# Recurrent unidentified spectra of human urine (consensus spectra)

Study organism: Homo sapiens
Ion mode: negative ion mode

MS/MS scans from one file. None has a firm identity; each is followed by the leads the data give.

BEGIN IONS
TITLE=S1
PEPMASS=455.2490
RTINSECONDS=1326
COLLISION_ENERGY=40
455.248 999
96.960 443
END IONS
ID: [M-H]- of C24H40O6S; probably SLCA - Sulfolithocholic acid, CC(CCC(=O)O)C1CCC2C3CCC4CC(OS(=O)(=O)O)CCC4(C)C3CCC12C or a near isomer. Likely class: Steroids and steroid derivatives. (p = 0.72).
Structure candidates for C24H40O6S [M-H]-, most likely first: SLCA - Sulfolithocholic acid, CC(CCC(=O)O)C1CCC2C3CCC4CC(OS(=O)(=O)O)CCC4(C)C3CCC12C, p=42% | CC(CCCOS(=O)(=O)O)C1CCC2C3C(O)CC4CC(=O)CCC4(C)C3CCC12C (in silico), p=3% | something else, p=55%
Fragment ions: m/z 96.960 HO4S- | m/z 455.248 precursor

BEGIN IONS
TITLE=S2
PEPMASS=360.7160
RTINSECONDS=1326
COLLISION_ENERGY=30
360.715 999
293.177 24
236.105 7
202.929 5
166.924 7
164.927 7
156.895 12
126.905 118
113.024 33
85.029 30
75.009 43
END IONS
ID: By mass alone: 113.024 C5H5O3-, 85.029 C4H5O2-, 75.009 C2H3O3-. Formula: undetermined. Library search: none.

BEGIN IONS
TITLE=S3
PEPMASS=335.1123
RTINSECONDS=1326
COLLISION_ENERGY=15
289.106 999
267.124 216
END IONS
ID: Precursor loses CH2O2 to 289.106. Candidate ion formulas, none certain: C17H19O7- 0.19. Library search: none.

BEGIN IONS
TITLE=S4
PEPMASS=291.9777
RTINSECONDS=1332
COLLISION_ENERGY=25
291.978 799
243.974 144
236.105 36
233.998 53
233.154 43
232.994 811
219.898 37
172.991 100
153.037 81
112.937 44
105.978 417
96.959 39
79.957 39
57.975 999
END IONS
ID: Precursor loses CH4S to 243.974. Candidate ion formulas, none certain: C8H6NO9S- 0.85. Top candidate: [M-H]- of C8H7NO9S. Under C8H6NO9S-: peaks explained: 232.994 C7H5O9-, 172.991 C6H5O4S-, 105.978 CNO5-, 57.975 CNS-. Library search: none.

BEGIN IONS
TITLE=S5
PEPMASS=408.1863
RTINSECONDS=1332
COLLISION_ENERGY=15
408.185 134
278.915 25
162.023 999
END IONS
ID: Candidate ion formulas, none certain: C21H30NO5S- 0.52. Top candidate: [M-H]- of C21H31NO5S. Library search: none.

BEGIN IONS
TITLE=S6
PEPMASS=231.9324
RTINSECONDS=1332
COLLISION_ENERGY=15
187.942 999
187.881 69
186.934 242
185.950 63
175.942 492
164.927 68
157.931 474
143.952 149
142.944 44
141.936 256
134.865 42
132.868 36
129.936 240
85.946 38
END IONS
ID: Likely inorganic or metal-containing ion. (p = 0.80)

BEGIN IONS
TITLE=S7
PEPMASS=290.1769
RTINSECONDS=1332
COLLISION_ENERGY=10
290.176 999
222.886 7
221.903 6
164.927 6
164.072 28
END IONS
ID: Ion C17H24NO3-, likely [M-H]- of C17H25NO3; structure open. (p = 0.89).
Fragment ions: m/z 164.072 C9H10NO2- | m/z 290.176 precursor

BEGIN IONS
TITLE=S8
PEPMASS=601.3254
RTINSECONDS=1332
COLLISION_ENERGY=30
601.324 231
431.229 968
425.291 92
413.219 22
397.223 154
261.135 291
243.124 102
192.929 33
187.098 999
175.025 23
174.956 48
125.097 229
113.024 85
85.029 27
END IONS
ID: Tentative composition C30H49O12-.
Fragment ions: m/z 113.024 C5H5O3- | m/z 125.097 C8H13O- | m/z 187.098 C9H15O4- | m/z 243.124 C12H19O5- | m/z 261.135 C12H21O6- | m/z 397.223 C21H33O7- | m/z 425.291 C24H41O6- | m/z 431.229 C21H35O9- | m/z 601.324 precursor

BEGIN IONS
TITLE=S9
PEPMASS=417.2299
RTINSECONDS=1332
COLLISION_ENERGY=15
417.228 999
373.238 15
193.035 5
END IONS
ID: Ion C24H33O6-, likely [M-H]- of C24H34O6; structure open. A better scan would help confirm this. (p = 0.83).
Fragment ions: m/z 373.238 C23H33O4- (CO2 lost) | m/z 417.228 precursor

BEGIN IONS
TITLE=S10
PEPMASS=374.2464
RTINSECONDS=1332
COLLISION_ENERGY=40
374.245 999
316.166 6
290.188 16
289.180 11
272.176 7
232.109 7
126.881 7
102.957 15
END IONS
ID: Tentative composition C21H32N3O3-. (p = 0.52).
Structure candidates for C21H33N3O3 [M-H]-, most likely first: CC(C)(C)C(=O)Nc1cc(NC(=O)C(C)(C)C)cc(NC(=O)C(C)(C)C)c1, p=22% | N-tert-butyl-3,5-bis(3-methylbutanoylamino)benzamide, CC(C)CC(=O)Nc1cc(NC(=O)CC(C)C)cc(C(=O)NC(C)(C)C)c1, p=9% | something else, p=69%
Fragment ions: m/z 232.109 C12H14N3O2- | m/z 272.176 C16H22N3O- | m/z 289.180 C18H25O3- (C3H7N3 lost) | m/z 290.188 C16H24N3O2- (C5H8O lost) | m/z 316.166 C17H22N3O3- (C4H10 lost) | m/z 374.245 precursor

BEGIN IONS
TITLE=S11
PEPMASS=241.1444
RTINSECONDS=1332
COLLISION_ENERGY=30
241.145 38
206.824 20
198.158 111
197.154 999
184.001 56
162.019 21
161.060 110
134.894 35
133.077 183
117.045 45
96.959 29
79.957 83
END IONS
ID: Precursor loses CO2 to 197.154. Candidate ion formulas, none certain: C13H21O4- 0.63. Top candidate: [M-H]- of C13H22O4. Under C13H21O4-: fragments: 197.154 C12H21O2-, 161.060 C10H9O2-. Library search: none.

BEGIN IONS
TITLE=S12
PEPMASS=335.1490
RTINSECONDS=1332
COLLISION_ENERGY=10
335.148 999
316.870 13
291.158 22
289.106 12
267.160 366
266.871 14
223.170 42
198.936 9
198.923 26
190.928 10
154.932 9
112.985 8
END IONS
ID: Candidate ion formulas, none certain: C18H23O6- 0.33. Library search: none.

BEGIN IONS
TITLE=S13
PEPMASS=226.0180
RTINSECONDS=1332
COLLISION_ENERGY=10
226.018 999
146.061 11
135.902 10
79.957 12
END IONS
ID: Tentative composition C9H8NO4S-. (p = 0.53).
Fragment ions: m/z 146.061 C9H8NO- (SO3 lost) | m/z 226.018 precursor

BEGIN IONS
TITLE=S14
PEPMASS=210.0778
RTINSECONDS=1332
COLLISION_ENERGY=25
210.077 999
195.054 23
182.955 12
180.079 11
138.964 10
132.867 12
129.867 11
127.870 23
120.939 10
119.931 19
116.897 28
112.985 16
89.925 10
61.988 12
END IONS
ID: The ion is C10H12NO4-. A better scan would help confirm this.

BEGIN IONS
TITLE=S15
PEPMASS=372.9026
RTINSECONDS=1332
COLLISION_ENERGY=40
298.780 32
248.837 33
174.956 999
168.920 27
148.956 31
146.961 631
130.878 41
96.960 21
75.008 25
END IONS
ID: Likely inorganic or metal-containing ion. (p = 0.80)

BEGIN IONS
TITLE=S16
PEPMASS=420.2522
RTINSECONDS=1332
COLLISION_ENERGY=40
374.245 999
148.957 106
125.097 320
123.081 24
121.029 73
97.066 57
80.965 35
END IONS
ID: Tentative composition C22H34N3O5-. (p = 0.78).
Fragment ions: m/z 97.066 C6H9O- | m/z 121.029 C7H5O2- | m/z 125.097 C8H13O- | m/z 374.245 C21H32N3O3- (CH2O2 lost)

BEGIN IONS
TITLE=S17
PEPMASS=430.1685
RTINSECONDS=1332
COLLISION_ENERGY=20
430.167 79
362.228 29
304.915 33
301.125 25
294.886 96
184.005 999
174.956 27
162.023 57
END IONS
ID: Candidate ion formulas, none certain: C23H28NO5S- 0.09. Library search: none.

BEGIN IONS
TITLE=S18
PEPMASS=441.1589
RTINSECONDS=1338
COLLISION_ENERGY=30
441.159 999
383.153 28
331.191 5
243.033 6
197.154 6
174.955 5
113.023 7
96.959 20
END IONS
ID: [M-H]- of C21H30O8S; best candidate, uncertain: Cortisol 21-sulfate, CC12CCC(=O)C=C1CCC1C2C(O)CC2(C)C1CCC2(O)C(=O)COS(=O)(=O)O. (p = 0.60).
Structure candidates for C21H30O8S [M-H]-, most likely first: Cortisol 21-sulfate, CC12CCC(=O)C=C1CCC1C2C(O)CC2(C)C1CCC2(O)C(=O)COS(=O)(=O)O, p=60% | something else, p=40%
Fragment ions: m/z 96.959 HO4S- | m/z 113.023 C5H5O3- | m/z 174.955 CH3O8S- | m/z 197.154 C12H21O2- | m/z 243.033 C10H11O5S- | m/z 331.191 C20H27O4- | m/z 383.153 C19H27O6S- (C2H2O2 lost) | m/z 441.159 precursor

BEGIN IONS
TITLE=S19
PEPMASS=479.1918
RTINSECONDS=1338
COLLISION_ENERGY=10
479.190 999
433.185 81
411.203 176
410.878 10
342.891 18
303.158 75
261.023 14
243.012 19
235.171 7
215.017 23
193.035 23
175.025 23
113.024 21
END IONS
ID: Tentative composition C24H31O10-. (p = 0.62).
Fragment ions: m/z 113.024 C5H5O3- | m/z 175.025 C6H7O6- | m/z 193.035 C6H9O7- | m/z 303.158 C18H23O4- | m/z 433.185 C23H29O8- (CH2O2 lost) | m/z 479.190 precursor

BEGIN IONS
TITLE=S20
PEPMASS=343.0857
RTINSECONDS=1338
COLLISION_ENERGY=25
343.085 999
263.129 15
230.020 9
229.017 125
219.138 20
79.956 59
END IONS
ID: Tentative composition C15H19O7S-. The call may need more than this one scan. (p = 0.63).
Fragment ions: m/z 219.138 C14H19O2- | m/z 229.017 C9H9O5S- | m/z 263.129 C15H19O4- (SO3 lost) | m/z 343.085 precursor

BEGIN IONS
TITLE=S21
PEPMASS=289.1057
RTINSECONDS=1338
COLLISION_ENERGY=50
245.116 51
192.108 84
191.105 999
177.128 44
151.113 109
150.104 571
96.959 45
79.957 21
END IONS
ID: Candidate ion formulas, none certain: C11H17N2O7- 0.26. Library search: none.

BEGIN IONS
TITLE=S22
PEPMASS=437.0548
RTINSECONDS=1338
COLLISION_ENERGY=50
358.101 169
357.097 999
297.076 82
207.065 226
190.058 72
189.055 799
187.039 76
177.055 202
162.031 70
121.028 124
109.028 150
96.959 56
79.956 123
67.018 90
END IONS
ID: Tentative composition C19H17O10S-. (p = 0.54).
Fragment ions: m/z 67.018 C4H3O- | m/z 96.959 HO4S- | m/z 109.028 C6H5O2- | m/z 121.028 C7H5O2- | m/z 177.055 C10H9O3- | m/z 187.039 C11H7O3- | m/z 189.055 C11H9O3- | m/z 207.065 C11H11O4- | m/z 297.076 C17H13O5- | m/z 357.097 C19H17O7- (SO3 lost)

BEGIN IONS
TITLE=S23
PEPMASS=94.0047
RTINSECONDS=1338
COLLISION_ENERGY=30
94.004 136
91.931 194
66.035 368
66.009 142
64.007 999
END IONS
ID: Ion C3N3O-, likely [M-H]- of C3HN3O; structure open.

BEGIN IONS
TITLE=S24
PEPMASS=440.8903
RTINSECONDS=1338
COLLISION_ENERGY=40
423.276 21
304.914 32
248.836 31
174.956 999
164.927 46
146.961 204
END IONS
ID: Likely inorganic or metal-containing ion. (p = 0.80)

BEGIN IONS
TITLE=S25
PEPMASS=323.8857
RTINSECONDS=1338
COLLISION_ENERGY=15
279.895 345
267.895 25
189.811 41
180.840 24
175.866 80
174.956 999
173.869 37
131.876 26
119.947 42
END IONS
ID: Likely inorganic or metal-containing ion. (p = 0.80)

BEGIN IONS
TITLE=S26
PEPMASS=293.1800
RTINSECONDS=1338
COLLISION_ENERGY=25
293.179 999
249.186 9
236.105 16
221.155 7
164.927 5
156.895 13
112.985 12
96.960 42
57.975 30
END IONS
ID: [M-H]- of C14H30O4S; a weak lead is Myristyl sulfate, CCCCCCCCCCCCCCOS(=O)(=O)O or something close to it.

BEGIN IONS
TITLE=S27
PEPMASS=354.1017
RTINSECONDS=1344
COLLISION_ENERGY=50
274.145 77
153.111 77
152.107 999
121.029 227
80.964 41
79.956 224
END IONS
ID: Candidate ion formulas, none certain: C16H20NO6S- 0.53. Top candidate: [M-H]- of C16H21NO6S. Under C16H20NO6S-: fragments: 274.145 C16H20NO3-, 152.107 C9H14NO-, 121.029 C7H5O2-, 80.964 HO3S-. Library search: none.

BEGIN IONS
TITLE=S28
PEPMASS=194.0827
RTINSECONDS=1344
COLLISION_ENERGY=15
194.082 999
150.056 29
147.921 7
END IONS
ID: Ion C10H12NO3-, likely [M-H]- of C10H13NO3; structure open. A better scan would help confirm this. (p = 0.86).
Fragment ions: m/z 150.056 C8H8NO2- (C2H4O lost) | m/z 194.082 precursor

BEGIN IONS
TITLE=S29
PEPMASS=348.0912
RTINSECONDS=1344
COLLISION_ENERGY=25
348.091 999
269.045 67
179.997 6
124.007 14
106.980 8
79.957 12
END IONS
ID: Candidate ion formulas, none certain: C17H18NO5S- 0.78. Top candidate: [M-H]- of C17H19NO5S. Under C17H18NO5S-: peaks explained: 269.045 C15H9O5-, 179.997 C4H6NO5S-, 124.007 C2H6NO3S-, 106.980 C2H3O3S-. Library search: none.
